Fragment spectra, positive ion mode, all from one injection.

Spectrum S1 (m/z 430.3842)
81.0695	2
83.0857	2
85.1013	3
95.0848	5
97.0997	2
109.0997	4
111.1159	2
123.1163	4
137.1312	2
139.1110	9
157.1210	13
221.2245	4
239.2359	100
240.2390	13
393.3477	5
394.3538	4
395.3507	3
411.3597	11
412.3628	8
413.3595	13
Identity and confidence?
By mass alone: 139.1110 C9H15O+, 95.0848 C7H11+. Eluted at 903 s.

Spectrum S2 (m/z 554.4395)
79.0534	3
93.0696	6	C7H9+
95.0851	2
105.0689	4	C8H9+
107.0852	3
119.0807	3
123.0793	2
133.0981	2
147.1162	9	C11H15+
161.1327	5
171.1141	8
189.1281	8
207.1352	34
281.1740	86	C16H25O4+
282.1727	9
313.2707	64	C19H37O3+
314.2715	8
519.3995	100	C32H55O5+ (H2O + NH3 lost)
520.4044	26
520.4648	2
537.4164	4
What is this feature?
Tentative composition C32H60NO6+. Eluted at 906 s.

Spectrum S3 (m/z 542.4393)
109.1011	2
149.1313	8
159.1178	4
177.1271	3
195.1363	6	C12H19O2+
269.1725	100	C15H25O4+
270.1736	9
313.2716	59	C19H37O3+
313.3200	3
314.2755	6
425.3743	7	C30H49O+
507.4014	61	C31H55O5+ (H2O + NH3 lost)
507.4805	2
508.4022	14
Identity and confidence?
Tentative composition C31H60NO6+. Eluted at 901 s.

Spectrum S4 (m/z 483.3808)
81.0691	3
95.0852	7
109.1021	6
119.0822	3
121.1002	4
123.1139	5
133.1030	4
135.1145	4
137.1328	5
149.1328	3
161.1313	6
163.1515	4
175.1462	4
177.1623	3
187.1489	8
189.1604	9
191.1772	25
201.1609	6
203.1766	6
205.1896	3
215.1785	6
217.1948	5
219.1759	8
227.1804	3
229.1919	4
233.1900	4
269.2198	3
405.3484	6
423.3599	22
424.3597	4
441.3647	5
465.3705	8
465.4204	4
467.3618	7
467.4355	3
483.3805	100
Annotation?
The ion is C32H51O3+. A better scan would help confirm this. Eluted at 905 s.

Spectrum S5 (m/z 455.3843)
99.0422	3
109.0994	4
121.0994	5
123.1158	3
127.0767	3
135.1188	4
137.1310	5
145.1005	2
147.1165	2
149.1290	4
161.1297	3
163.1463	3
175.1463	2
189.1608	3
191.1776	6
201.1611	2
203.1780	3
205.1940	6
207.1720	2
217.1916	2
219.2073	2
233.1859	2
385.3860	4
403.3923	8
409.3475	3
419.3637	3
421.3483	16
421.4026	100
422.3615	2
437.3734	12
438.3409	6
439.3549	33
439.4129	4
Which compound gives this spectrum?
Tentative composition C31H51O2+. A better scan would help confirm this. Some main peaks are unassigned, so the spectrum may be mixed. Eluted at 898 s.

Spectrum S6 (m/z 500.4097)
95.0856	4
107.0837	3
109.0996	4
119.0815	3
121.0987	4
123.1150	4
133.1011	4
135.1156	4	C10H15+
147.1141	4
149.1333	4
161.1287	3
173.1347	3
175.1447	5
177.1607	4
189.1604	4
191.1773	12
203.1767	4
205.1930	4	C15H25+
215.1794	3
217.1933	35	C16H25+
218.1953	5
231.1709	3
233.1889	11	C16H25O+
269.2248	4
405.3536	11
423.3575	100	C30H47O+ (C2H7NO2 lost)
424.3578	14
425.3817	4
439.3633	3
440.3567	3
441.3720	3
464.4171	3
465.3324	5
465.3694	9	C32H49O2+ (H2O + NH3 lost)
483.3808	59	C32H51O3+ (NH3 lost)
484.3785	15
Best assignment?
C32H54NO3+; most likely C32H50O3 as [M+NH4]+. No structure assigned. Confidence 0.85. Eluted at 897 s.

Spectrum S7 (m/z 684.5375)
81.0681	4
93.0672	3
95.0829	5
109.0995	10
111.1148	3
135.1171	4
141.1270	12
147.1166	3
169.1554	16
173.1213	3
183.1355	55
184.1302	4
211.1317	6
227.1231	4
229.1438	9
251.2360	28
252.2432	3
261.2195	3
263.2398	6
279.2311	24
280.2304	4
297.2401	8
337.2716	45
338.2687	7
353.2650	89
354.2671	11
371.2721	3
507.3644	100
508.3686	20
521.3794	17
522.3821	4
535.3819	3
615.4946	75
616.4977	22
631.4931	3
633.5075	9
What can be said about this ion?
Tentative composition C39H74NO8+. Eluted at 902 s.

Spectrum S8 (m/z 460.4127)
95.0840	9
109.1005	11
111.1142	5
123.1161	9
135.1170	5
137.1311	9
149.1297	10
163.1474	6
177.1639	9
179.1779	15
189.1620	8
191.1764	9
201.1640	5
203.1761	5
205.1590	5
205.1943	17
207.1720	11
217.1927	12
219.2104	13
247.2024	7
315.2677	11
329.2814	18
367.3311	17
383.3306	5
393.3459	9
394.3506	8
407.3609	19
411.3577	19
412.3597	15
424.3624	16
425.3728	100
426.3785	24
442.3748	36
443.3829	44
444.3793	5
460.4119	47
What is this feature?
The ion is C30H54NO2+. A better scan would help confirm this. Eluted at 901 s.

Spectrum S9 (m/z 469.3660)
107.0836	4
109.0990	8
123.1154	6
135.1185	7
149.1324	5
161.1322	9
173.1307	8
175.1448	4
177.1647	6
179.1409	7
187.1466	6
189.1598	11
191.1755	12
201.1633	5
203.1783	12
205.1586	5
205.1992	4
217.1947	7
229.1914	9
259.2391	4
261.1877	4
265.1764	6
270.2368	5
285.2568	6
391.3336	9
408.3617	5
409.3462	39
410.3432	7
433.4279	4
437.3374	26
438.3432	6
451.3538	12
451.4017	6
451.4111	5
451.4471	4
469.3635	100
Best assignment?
The ion is C31H49O3+. Eluted at 896 s.

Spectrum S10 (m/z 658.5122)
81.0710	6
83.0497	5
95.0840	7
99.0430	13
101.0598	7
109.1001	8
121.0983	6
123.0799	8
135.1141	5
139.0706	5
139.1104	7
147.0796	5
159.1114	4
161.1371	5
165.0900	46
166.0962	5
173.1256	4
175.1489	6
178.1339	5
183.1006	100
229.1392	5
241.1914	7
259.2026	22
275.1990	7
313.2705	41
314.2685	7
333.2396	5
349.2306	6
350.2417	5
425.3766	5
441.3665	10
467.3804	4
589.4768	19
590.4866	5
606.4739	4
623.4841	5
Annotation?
By mass alone: 123.0799 C8H11O+, 109.1001 C8H13+, 101.0598 C5H9O2+. Formula candidates: C39H68N3O5+ (79% of fragment height). Eluted at 894 s.

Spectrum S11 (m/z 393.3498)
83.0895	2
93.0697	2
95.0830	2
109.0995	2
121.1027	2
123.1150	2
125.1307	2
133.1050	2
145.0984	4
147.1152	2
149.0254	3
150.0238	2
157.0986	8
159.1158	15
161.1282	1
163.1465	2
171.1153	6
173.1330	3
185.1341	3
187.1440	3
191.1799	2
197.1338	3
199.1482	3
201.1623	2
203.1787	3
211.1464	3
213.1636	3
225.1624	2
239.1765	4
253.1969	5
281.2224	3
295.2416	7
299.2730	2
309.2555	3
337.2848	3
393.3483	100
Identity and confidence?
The ion is C29H45+. This ion alone may not settle the call. Eluted at 901 s.

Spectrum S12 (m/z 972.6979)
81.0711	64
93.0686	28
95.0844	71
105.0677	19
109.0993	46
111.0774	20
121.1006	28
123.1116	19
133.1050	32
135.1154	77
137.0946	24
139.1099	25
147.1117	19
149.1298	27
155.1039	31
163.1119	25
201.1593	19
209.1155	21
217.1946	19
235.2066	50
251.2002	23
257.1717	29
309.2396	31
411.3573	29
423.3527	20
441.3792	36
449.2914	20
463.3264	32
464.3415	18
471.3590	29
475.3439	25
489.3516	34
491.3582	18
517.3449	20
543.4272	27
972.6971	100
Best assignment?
By mass alone: 147.1117 C6H15N2O2+, 135.1154 C10H15+, 95.0844 C7H11+, 93.0686 C7H9+. Eluted at 903 s.

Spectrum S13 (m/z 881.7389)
95.0857	3
109.0996	4	C8H13+
121.1028	3
123.1172	4
135.1171	2
143.1052	5	C8H15O2+
149.1329	3
163.1474	3
167.1058	4	C10H15O2+
175.1486	3
177.1646	2
181.1247	5
189.1633	4
191.1786	20
195.1380	4
203.1799	16
205.1943	9	C15H25+
211.1702	3
217.1937	18	C16H25+
218.1968	3
219.2060	3
223.1661	10
231.2085	8	C17H27+
237.1838	5	C15H25O2+
245.2223	4
249.1816	6
251.2020	4
299.2697	12
313.2868	7	C23H37+
371.2947	3
423.3569	4
439.3556	5	C30H47O2+
440.3606	2
441.3695	100	C30H49O2+
441.4458	4
442.3716	18
What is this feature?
Tentative composition C60H97O4+. Confidence 0.88. Eluted at 908 s.

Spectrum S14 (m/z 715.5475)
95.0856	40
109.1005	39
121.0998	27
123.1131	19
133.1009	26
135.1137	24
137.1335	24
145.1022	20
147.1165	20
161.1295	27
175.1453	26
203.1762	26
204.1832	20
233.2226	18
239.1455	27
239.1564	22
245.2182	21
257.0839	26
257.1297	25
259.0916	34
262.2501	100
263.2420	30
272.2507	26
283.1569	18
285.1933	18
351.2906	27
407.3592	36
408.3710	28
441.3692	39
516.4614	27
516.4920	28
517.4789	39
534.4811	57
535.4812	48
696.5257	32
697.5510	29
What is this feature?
By mass alone: 147.1165 C11H15+, 133.1009 C10H13+, 109.1005 C8H13+, 95.0856 C7H11+. Eluted at 893 s.

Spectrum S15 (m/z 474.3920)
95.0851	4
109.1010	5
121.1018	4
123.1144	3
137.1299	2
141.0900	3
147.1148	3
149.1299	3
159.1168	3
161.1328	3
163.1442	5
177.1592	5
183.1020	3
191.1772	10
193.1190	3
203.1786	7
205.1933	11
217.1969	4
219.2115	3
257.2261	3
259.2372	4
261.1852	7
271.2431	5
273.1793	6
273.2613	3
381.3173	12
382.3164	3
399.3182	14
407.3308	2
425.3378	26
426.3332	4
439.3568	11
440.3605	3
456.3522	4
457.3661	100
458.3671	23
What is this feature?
Losses from the precursor: NH3 to 457.3661. Formula candidates: C30H52NO3+ (43% of fragment height). Assuming C30H52NO3+: peaks explained: 457.3661 C30H49O3+, 425.3378 C29H45O2+, 205.1933 C15H25+, 203.1786 C15H23+, 109.1010 C8H13+, 95.0851 C7H11+. Eluted at 907 s.

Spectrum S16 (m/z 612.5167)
81.0692	10	C6H9+
82.0681	14
94.0622	15
95.0852	15	C7H11+
98.0591	12
109.1005	15	C8H13+
121.0996	15
123.1156	18	C9H15+
126.0913	21
131.0814	18
133.0995	10	C10H13+
135.1161	10	C10H15+
138.0899	100
145.0963	9
156.1012	26	C8H14NO2+
231.2142	16
243.2102	39	C18H27+
247.2034	9	C17H27O+
259.2029	15	C18H27O+
260.2351	61	C18H30N+
261.2153	18
276.2298	25	C18H30NO+
277.2166	17
278.2476	19
285.2395	11	C17H33O3+
294.2412	13	C18H32NO2+
300.2837	37
364.3239	15
396.3385	14
420.3559	11	C27H48O3+•
438.3548	21	C26H48NO4+
542.4838	16
560.5015	88
561.4827	11
576.5134	8
594.5094	30
Best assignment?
Tentative composition C36H70NO6+. Confidence 0.57. Eluted at 908 s.

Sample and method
Organism: Euphorbia abdelkuri
MS platform: maXis
Preparation in this study: Frozen whole plants ground, extracted with ethyl acetate then acetonitrile under sonication, redissolved at 10 mg/ml in methanol/acetonitrile 3:7 with ammonium formate; qTOF maXis II, ESI positive, reverse phase C18.
Study design: Pooled ethyl acetate extracts of 43 Euphorbia species from a botanical garden greenhouse were profiled by LC-MS/MS to compare specialized metabolite diversity across species and subgeneric clades. The design is a species survey with one pooled extract per species.
Extract: ethyl acetate then acetonitrile
Method: LC-MS/MS reverse phase C18, ESI positive, qTOF maXis II
Material: whole plant, pooled specimens
Setting: botanical garden greenhouse
Title: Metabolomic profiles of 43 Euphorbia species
Tags: Euphorbia, LC-MS
